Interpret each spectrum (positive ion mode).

{"Spectrum": "S1", "PrecursorMz": 939.7643, "Charge": "1+", "mz": [55.0533, 57.0694, 67.0542, 69.0691, 70.0713, 81.0699, 83.0861, 93.0689, 95.0839, 97.1000, 133.0991, 321.2375, 641.5135, 657.5153], "RelativeIntensity": [588, 445, 528, 999, 364, 495, 758, 525, 682, 440, 435, 768, 284, 235], "ann": ["C4H7+", "C4H9+", "C5H7+", "C5H9+", "", "C6H9+", "C6H11+", "C7H9+", "", "C7H13+", "", "C18H34NaO3+", "", ""]}
Result: Ion C57H104NaO8+, likely [M+Na]+ of C57H104O8; structure open. A better scan would help confirm this. (p = 0.76). RT 3.4 min.

{"Spectrum": "S2", "PrecursorMz": 554.5516, "Charge": "1+", "mz": [55.0538, 57.0699, 58.0672, 69.0705, 70.0646, 71.0851, 73.0278, 85.1013, 88.0753, 102.0914, 106.0850, 311.2895], "RelativeIntensity": [72, 999, 66, 142, 399, 365, 79, 95, 380, 121, 80, 44], "ann": ["C4H7+", "C4H9+", "", "C5H9+", "", "C5H11+", "C3H5O2+", "C6H13+", "", "", "", ""]}
Result: Best ion formula, uncertain: C35H72NO3+. (p = 0.88). RT 3.4 min.

{"Spectrum": "S3", "PrecursorMz": 554.5516, "Charge": "1+", "mz": [55.0535, 57.0697, 58.0725, 67.0517, 69.0687, 70.0643, 71.0855, 72.0801, 72.0877, 85.1004, 88.0750, 102.0899], "RelativeIntensity": [81, 999, 95, 49, 82, 235, 250, 57, 43, 66, 183, 88], "ann": ["C4H7+", "C4H9+", "", "", "C5H9+", "", "C5H11+", "", "", "C6H13+", "", ""]}
Result: Best ion formula, uncertain: C35H72NO3+. (p = 0.88). RT 3.3 min.

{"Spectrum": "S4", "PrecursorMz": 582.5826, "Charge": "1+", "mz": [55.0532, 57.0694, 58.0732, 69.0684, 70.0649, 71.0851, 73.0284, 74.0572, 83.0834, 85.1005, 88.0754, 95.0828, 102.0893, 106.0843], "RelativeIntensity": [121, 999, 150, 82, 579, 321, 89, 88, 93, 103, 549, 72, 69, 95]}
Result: Formula candidates: C37H76NO3+, score 0.50. The first would be C37H75NO3 as [M+H]+. Under C37H76NO3+: peaks explained: 106.0843 C4H12NO2+, 88.0754 C4H10NO+, 85.1005 C6H13+, 73.0284 C3H5O2+, 71.0851 C5H11+, 70.0649 C4H8N+, 69.0684 C5H9+, 57.0694 C4H9+, 55.0532 C4H7+. RT 3.4 min.

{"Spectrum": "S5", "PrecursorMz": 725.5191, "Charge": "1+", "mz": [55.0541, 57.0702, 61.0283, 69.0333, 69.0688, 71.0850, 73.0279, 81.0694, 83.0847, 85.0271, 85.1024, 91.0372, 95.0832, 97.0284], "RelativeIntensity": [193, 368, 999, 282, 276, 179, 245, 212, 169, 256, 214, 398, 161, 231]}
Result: Formula candidates: C41H73O10+, score 0.28. Fragments with one fitting formula: 91.0372 C3H7O3+, 85.1024 C6H13+, 83.0847 C6H11+, 73.0279 C3H5O2+, 71.0850 C5H11+, 69.0688 C5H9+, 61.0283 C2H5O2+, 57.0702 C4H9+, 55.0541 C4H7+. RT 3.3 min.

{"Spectrum": "S6", "PrecursorMz": 939.7643, "Charge": "1+", "mz": [55.0534, 57.0704, 59.0485, 67.0539, 69.0705, 81.0691, 83.0855, 95.0850, 97.1006, 109.0993, 121.1022, 123.1148, 149.1309, 321.2369], "RelativeIntensity": [477, 380, 156, 526, 703, 365, 999, 453, 769, 289, 239, 201, 217, 275], "ann": ["C4H7+", "C4H9+", "C3H7O+", "C5H7+", "C5H9+", "C6H9+", "C6H11+", "C7H11+", "C7H13+", "", "C9H13+", "", "", "C18H34NaO3+"]}
Result: Ion C57H104NaO8+, likely [M+Na]+ of C57H104O8; structure open. (p = 0.78). RT 3.4 min.

{"Spectrum": "S7", "PrecursorMz": 554.5516, "Charge": "1+", "mz": [55.0533, 57.0702, 69.0684, 70.0652, 71.0857, 88.0752, 102.0905, 106.0856], "RelativeIntensity": [81, 999, 47, 446, 195, 237, 47, 47], "ann": ["C4H7+", "C4H9+", "C5H9+", "", "C5H11+", "", "", ""]}
Result: Best ion formula, uncertain: C35H72NO3+. (p = 0.88). RT 3.5 min.

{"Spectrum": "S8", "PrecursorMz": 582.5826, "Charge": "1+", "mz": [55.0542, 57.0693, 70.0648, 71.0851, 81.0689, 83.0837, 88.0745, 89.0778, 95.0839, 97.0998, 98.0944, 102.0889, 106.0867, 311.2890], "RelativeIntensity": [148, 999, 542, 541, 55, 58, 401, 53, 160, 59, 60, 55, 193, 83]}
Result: Formula candidates: C37H76NO3+, score 0.61. The first would be C37H75NO3 as [M+H]+. Under C37H76NO3+: assigned ions: 106.0867 C4H12NO2+, 97.0998 C7H13+, 95.0839 C7H11+, 88.0745 C4H10NO+, 83.0837 C6H11+, 81.0689 C6H9+, 71.0851 C5H11+, 70.0648 C4H8N+, 57.0693 C4H9+, 55.0542 C4H7+. RT 3.4 min.

{"Spectrum": "S9", "PrecursorMz": 554.5516, "Charge": "1+", "mz": [55.0533, 57.0700, 67.0536, 69.0691, 70.0650, 71.0852, 73.0277, 85.0995, 88.0751, 95.0840, 102.0901, 106.0852], "RelativeIntensity": [101, 999, 44, 100, 424, 232, 76, 65, 403, 61, 52, 58], "ann": ["C4H7+", "C4H9+", "C5H7+", "C5H9+", "", "C5H11+", "C3H5O2+", "C6H13+", "", "C7H11+", "", ""]}
Result: Best ion formula, uncertain: C35H72NO3+. (p = 0.88). RT 3.5 min.

{"Spectrum": "S10", "PrecursorMz": 554.5516, "Charge": "1+", "mz": [55.0531, 57.0699, 67.0538, 69.0696, 70.0653, 71.0847, 88.0756, 97.1001, 102.0900], "RelativeIntensity": [110, 999, 92, 48, 367, 209, 291, 43, 66], "ann": ["C4H7+", "C4H9+", "C5H7+", "C5H9+", "", "C5H11+", "", "C7H13+", ""]}
Result: Best ion formula, uncertain: C35H72NO3+. (p = 0.88). RT 3.5 min.

{"Spectrum": "S11", "PrecursorMz": 554.5516, "Charge": "1+", "mz": [55.0533, 57.0699, 69.0694, 70.0648, 71.0853, 85.1024, 88.0763, 95.0858, 102.0906, 106.0877], "RelativeIntensity": [61, 999, 69, 556, 208, 42, 455, 42, 59, 41], "ann": ["C4H7+", "C4H9+", "C5H9+", "", "C5H11+", "C6H13+", "", "C7H11+", "", ""]}
Result: Best ion formula, uncertain: C35H72NO3+. (p = 0.88). RT 3.4 min.

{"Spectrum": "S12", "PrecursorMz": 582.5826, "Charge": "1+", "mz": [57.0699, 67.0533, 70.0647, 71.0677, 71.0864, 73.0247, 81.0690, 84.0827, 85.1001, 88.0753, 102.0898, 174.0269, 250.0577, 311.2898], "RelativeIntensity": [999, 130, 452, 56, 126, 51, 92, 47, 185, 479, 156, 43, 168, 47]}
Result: Formula candidates: C37H76NO3+, score 0.55. The first would be C37H75NO3 as [M+H]+. Under C37H76NO3+: main product ions: 102.0898 C5H12NO+, 88.0753 C4H10NO+, 85.1001 C6H13+, 81.0690 C6H9+, 71.0864 C5H11+, 70.0647 C4H8N+, 67.0533 C5H7+, 57.0699 C4H9+. RT 3.5 min.

{"Spectrum": "S13", "PrecursorMz": 554.5516, "Charge": "1+", "mz": [55.0535, 57.0700, 69.0685, 70.0643, 71.0858, 73.0283, 81.0692, 85.1008, 88.0754, 95.0837, 102.0907, 106.0847], "RelativeIntensity": [129, 999, 64, 265, 284, 101, 93, 46, 473, 67, 75, 66], "ann": ["C4H7+", "C4H9+", "C5H9+", "", "C5H11+", "C3H5O2+", "C6H9+", "C6H13+", "", "C7H11+", "", ""]}
Result: Best ion formula, uncertain: C35H72NO3+. (p = 0.88). RT 3.4 min.

{"Spectrum": "S14", "PrecursorMz": 554.5516, "Charge": "1+", "mz": [55.0540, 57.0700, 67.0535, 69.0696, 70.0646, 71.0855, 81.0690, 83.0860, 85.1007, 88.0757, 95.0847, 102.0923, 106.0859], "RelativeIntensity": [98, 999, 103, 86, 474, 302, 67, 46, 56, 295, 41, 45, 41], "ann": ["C4H7+", "C4H9+", "C5H7+", "C5H9+", "", "C5H11+", "C6H9+", "C6H11+", "C6H13+", "", "C7H11+", "", ""]}
Result: Best ion formula, uncertain: C35H72NO3+. (p = 0.88). RT 3.4 min.

{"Spectrum": "S15", "PrecursorMz": 939.7643, "Charge": "1+", "mz": [55.0538, 57.0696, 67.0546, 69.0699, 81.0691, 83.0854, 95.0846, 97.0992, 109.0989, 121.0991, 321.2383, 322.2371, 337.2758, 641.4977], "RelativeIntensity": [781, 198, 791, 999, 845, 878, 432, 555, 299, 240, 322, 171, 195, 199], "ann": ["C4H7+", "C4H9+", "C5H7+", "C5H9+", "C6H9+", "C6H11+", "C7H11+", "C7H13+", "", "", "", "", "C21H37O3+", ""]}
Result: Ion C57H104NaO8+, likely [M+Na]+ of C57H104O8; structure open. (p = 0.79). RT 3.4 min.

{"Spectrum": "S16", "PrecursorMz": 939.7643, "Charge": "1+", "mz": [55.0538, 67.0531, 69.0689, 70.0762, 81.0689, 83.0848, 95.0852, 97.0634, 97.1001, 121.1004, 123.1145, 150.1354, 321.2397, 657.5026], "RelativeIntensity": [242, 369, 999, 217, 643, 662, 589, 165, 382, 401, 220, 184, 389, 196], "ann": ["C4H7+", "", "C5H9+", "", "C6H9+", "C6H11+", "C7H11+", "", "C7H13+", "C9H13+", "", "", "", ""]}
Result: Ion C57H104NaO8+, likely [M+Na]+ of C57H104O8; structure open. (p = 0.77). RT 3.4 min.

{"Spectrum": "S17", "PrecursorMz": 554.5516, "Charge": "1+", "mz": [55.0542, 57.0698, 58.0652, 58.0712, 67.0534, 70.0648, 71.0675, 71.0847, 88.0753, 102.0921, 106.0845], "RelativeIntensity": [99, 999, 49, 41, 49, 521, 50, 244, 325, 45, 46], "ann": ["C4H7+", "C4H9+", "", "", "C5H7+", "", "", "C5H11+", "", "", ""]}
Result: Best ion formula, uncertain: C35H72NO3+. (p = 0.88). RT 3.4 min.

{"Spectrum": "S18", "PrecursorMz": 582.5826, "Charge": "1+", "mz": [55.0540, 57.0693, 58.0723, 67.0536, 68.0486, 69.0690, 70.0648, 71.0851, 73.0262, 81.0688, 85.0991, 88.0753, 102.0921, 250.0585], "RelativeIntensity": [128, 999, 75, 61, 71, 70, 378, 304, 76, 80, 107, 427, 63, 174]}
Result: Formula candidates: C37H76NO3+, score 0.35. Fragments with one fitting formula: 88.0753 C4H10NO+, 71.0851 C5H11+, 70.0648 C4H8N+, 69.0690 C5H9+, 57.0693 C4H9+, 55.0540 C4H7+. Often a marker: 70.0648 (proline immonium); isomers are possible. RT 3.5 min.

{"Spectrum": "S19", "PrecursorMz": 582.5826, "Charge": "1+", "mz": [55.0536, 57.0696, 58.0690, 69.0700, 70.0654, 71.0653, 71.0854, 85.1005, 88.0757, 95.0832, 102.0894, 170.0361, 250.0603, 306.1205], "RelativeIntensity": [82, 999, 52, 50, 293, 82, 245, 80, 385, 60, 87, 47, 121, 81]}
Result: Formula candidates: C37H76NO3+, score 0.48. Fragments with one fitting formula: 88.0757 C4H10NO+, 85.1005 C6H13+, 71.0854 C5H11+, 70.0654 C4H8N+, 69.0700 C5H9+, 57.0696 C4H9+, 55.0536 C4H7+. Often a marker: 70.0654 (proline immonium); isomers are possible. RT 3.5 min.

{"Spectrum": "S20", "PrecursorMz": 554.5516, "Charge": "1+", "mz": [55.0534, 57.0698, 58.0726, 67.0542, 69.0689, 70.0646, 71.0848, 85.0995, 88.0757, 102.0898, 106.0840], "RelativeIntensity": [101, 999, 56, 63, 78, 305, 157, 51, 350, 79, 57], "ann": ["C4H7+", "C4H9+", "", "C5H7+", "C5H9+", "", "C5H11+", "C6H13+", "", "", ""]}
Result: Best ion formula, uncertain: C35H72NO3+. (p = 0.88). RT 3.5 min.

{"Spectrum": "S21", "PrecursorMz": 554.5516, "Charge": "1+", "mz": [55.0535, 57.0697, 69.0691, 70.0650, 71.0858, 81.0681, 85.1006, 88.0749, 95.0844], "RelativeIntensity": [81, 999, 69, 459, 260, 109, 45, 338, 48], "ann": ["C4H7+", "C4H9+", "C5H9+", "", "C5H11+", "C6H9+", "C6H13+", "", "C7H11+"]}
Result: Best ion formula, uncertain: C35H72NO3+. (p = 0.88). RT 3.5 min.

{"Spectrum": "S22", "PrecursorMz": 554.5516, "Charge": "1+", "mz": [55.0546, 57.0699, 58.0740, 67.0525, 69.0693, 70.0657, 71.0852, 81.0701, 85.0995, 88.0746, 95.0863, 106.0834], "RelativeIntensity": [113, 999, 48, 47, 44, 305, 295, 77, 113, 309, 67, 49], "ann": ["C4H7+", "C4H9+", "", "C5H7+", "C5H9+", "", "C5H11+", "C6H9+", "C6H13+", "", "C7H11+", ""]}
Result: Best ion formula, uncertain: C35H72NO3+. (p = 0.88). RT 3.3 min.

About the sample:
Organism or sample type: Antarctic bacteria
Acquired on: Agilent QTOF
Sample metadata: medium: IMA; treatment: lipopolysaccharide (LPS)
Dataset: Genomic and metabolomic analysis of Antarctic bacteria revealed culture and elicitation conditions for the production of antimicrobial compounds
